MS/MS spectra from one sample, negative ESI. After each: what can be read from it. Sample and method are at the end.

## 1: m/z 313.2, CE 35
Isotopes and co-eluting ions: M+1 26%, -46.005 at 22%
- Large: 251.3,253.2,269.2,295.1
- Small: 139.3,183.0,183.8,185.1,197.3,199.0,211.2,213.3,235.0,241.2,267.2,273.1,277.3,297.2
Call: Best ion formula, uncertain: C18H33O4-. The call may need more than this one scan. It comes off at 91.9 min.

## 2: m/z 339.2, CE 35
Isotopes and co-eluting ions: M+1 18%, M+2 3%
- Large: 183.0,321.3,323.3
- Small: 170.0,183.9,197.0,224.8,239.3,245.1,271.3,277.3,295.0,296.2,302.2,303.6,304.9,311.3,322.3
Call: Best ion formula, uncertain: C23H31O2-. The call may need more than this one scan. It comes off at 92.0 min.

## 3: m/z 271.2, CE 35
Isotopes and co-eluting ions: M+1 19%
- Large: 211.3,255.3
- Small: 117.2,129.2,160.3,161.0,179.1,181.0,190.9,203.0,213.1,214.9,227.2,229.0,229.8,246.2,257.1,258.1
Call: Composition C16H31O3-; not identified further. This scan alone may not settle the call. It comes off at 92.1 min.

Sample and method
Instrument: LTQ-FT (Thermo Fisher Scientific)
Run details: blank injection
Title: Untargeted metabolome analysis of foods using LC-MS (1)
